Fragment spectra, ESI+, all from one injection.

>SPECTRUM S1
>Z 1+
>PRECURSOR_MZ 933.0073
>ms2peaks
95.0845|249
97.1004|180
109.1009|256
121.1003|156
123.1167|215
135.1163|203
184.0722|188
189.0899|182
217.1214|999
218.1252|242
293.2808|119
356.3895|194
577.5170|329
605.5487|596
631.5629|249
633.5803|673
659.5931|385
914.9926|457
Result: Low-mass fragments fit 135.1163 C10H15+, 123.1167 C9H15+, 121.1003 C9H13+, 109.1009 C8H13+, 97.1004 C7H13+, 95.0845 C7H11+. No confident formula. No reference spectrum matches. It comes off at 4456 s.

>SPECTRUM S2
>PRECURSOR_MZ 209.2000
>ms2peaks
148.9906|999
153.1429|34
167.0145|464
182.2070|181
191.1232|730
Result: The ion is C13H25N2+. This scan alone may not settle the call. Some main peaks are unassigned, so the spectrum may be mixed. It comes off at 4457 s.

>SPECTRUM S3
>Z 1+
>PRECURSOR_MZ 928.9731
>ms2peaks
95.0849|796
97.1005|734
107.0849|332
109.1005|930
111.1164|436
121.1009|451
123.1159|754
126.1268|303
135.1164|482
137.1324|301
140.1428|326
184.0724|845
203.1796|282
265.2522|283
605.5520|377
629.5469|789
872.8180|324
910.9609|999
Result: Neutral losses: H2O to 910.9609. Low-mass fragments fit 140.1428 C9H18N+, 137.1324 C10H17+, 135.1164 C10H15+, 126.1268 C8H16N+, 123.1159 C9H15+, 121.1009 C9H13+, 111.1164 C8H15+, 109.1005 C8H13+, 107.0849 C8H11+, 97.1005 C7H13+, 95.0849 C7H11+. No confident formula. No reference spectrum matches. It comes off at 4457 s.

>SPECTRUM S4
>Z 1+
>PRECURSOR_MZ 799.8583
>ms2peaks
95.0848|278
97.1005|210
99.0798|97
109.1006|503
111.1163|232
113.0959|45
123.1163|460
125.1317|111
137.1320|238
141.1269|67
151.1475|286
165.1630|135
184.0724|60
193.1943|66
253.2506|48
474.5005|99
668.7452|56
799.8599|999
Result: Low-mass fragments fit 165.1630 C12H21+, 151.1475 C11H19+, 141.1269 C9H17O+, 137.1320 C10H17+, 125.1317 C9H17+, 123.1163 C9H15+, 113.0959 C7H13O+, 111.1163 C8H15+, 109.1006 C8H13+, 99.0798 C6H11O+, 97.1005 C7H13+, 95.0848 C7H11+. No confident formula. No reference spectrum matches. It comes off at 4473 s.

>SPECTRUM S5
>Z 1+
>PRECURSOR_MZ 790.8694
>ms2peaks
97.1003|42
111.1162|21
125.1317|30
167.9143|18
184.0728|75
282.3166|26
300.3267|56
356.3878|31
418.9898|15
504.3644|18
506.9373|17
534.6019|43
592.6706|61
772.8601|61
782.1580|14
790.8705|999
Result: Neutral losses: H2O to 772.8601. Low-mass fragments fit 125.1317 C9H17+, 111.1162 C8H15+, 97.1003 C7H13+. No confident formula. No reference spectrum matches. It comes off at 4475 s.

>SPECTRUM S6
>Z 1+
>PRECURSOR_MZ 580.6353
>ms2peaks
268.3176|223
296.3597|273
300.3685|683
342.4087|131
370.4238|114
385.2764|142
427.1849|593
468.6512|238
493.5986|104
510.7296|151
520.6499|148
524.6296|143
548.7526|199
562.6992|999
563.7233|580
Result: The ion is C39H82NO+. This scan alone may not settle the call. It comes off at 4481 s.

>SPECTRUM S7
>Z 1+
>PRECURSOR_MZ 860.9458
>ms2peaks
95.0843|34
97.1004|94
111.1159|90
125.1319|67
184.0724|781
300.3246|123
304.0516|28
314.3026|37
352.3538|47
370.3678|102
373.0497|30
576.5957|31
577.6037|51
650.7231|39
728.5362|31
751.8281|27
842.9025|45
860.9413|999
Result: Low-mass fragments fit 125.1319 C9H17+, 111.1159 C8H15+, 97.1004 C7H13+. No confident formula. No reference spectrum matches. It comes off at 4482 s.

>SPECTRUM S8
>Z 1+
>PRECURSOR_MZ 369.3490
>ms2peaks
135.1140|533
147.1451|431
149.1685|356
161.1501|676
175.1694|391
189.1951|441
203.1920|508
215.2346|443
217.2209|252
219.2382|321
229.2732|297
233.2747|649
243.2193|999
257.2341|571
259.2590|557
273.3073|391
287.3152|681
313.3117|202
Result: The ion is C27H45+. This scan alone may not settle the call. Some main peaks are unassigned, so the spectrum may be mixed. It comes off at 4487 s.

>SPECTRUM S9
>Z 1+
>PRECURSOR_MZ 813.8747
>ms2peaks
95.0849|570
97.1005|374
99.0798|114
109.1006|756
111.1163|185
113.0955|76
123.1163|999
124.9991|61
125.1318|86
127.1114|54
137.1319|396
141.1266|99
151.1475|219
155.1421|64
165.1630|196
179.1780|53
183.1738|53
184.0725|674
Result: Low-mass fragments fit 165.1630 C12H21+, 155.1421 C10H19O+, 151.1475 C11H19+, 141.1266 C9H17O+, 137.1319 C10H17+, 127.1114 C8H15O+, 125.1318 C9H17+, 123.1163 C9H15+, 113.0955 C7H13O+, 111.1163 C8H15+, 109.1006 C8H13+, 99.0798 C6H11O+, 97.1005 C7H13+, 95.0849 C7H11+. No confident formula. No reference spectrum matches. It comes off at 4488 s.

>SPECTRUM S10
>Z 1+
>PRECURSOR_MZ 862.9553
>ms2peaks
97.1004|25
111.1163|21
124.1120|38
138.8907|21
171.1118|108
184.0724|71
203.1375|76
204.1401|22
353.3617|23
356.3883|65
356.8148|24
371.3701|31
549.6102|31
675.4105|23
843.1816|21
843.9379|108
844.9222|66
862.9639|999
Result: Low-mass fragments fit 124.1120 C8H14N+, 111.1163 C8H15+, 97.1004 C7H13+. No confident formula. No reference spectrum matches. It comes off at 4493 s.

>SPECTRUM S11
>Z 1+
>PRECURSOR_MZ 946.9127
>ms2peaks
109.1004|274 <C8H13+>
123.1167|165 <C9H15+>
175.1111|302 <C12H15O+>
189.1258|279 <C13H17O+>
203.1414|239 <C14H19O+>
231.1733|999 <C16H23O+>
232.1772|274
273.2205|576 <C19H29O+>
274.2240|195
299.3683|159
300.3225|175
338.3776|205 <C23H48N+>
371.7792|142
436.9685|144
458.7157|142
590.6169|158
662.8994|138
928.9734|197
Result: Tentative composition C61H120NO5+. It comes off at 4494 s.

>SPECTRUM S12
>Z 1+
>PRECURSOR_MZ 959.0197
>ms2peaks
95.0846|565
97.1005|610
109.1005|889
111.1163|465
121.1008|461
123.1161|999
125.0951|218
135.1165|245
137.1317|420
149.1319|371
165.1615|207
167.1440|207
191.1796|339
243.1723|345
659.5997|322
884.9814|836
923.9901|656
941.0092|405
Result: Neutral losses: H2O to 941.0092. Low-mass fragments fit 149.1319 C11H17+, 137.1317 C10H17+, 135.1165 C10H15+, 123.1161 C9H15+, 121.1008 C9H13+, 111.1163 C8H15+, 109.1005 C8H13+, 97.1005 C7H13+, 95.0846 C7H11+. No confident formula. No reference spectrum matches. It comes off at 4497 s.

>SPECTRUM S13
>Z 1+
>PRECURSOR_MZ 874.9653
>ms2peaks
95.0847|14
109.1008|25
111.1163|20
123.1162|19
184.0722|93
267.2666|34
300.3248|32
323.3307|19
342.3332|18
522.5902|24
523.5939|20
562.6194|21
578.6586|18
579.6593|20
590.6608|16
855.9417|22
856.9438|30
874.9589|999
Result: Low-mass fragments fit 123.1162 C9H15+, 111.1163 C8H15+, 109.1008 C8H13+, 95.0847 C7H11+. No confident formula. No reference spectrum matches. It comes off at 4500 s.

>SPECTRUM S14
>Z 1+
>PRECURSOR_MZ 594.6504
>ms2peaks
282.3144|235 <C19H40N+>
286.3094|42 <C18H40NO+>
520.5792|208 <C36H74N+ (C4H10O lost)>
538.5895|999 <C36H76NO+ (C4H8 lost)>
Result: Tentative composition C40H84NO+. Likely class: Organonitrogen compounds. It comes off at 4511 s.
Structure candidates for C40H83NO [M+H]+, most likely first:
  0.05 CCCCCCCCCCCCCCCCCC[N+]([O-])(CCCCCCCCCCCCCCCCCC)C(C)(C)C (in silico)
  0.05 N-butyl-N-octadecyloctadecan-1-amine oxide, CCCCCCCCCCCCCCCCCC[N+]([O-])(CCCC)CCCCCCCCCCCCCCCCCC
  0.90 none of these

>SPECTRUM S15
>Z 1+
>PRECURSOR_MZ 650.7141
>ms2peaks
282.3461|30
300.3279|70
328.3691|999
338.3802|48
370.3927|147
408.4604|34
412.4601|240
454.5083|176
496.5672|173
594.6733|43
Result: The ion is C44H92NO+. This scan alone may not settle the call. Some main peaks are unassigned, so the spectrum may be mixed. It comes off at 4521 s.

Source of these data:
Organism: Homo sapiens
Instrument: LTQ Orbitrap Velos
This injection: method: lipidomics, positive mode, HSS T3 column, LTQ Orbitrap Velos; treatment: icMERS-CoV infection; time: 36 h; extract: MPLEx chloroform phase (lipids); material: primary human microvascular endothelial cells
Study: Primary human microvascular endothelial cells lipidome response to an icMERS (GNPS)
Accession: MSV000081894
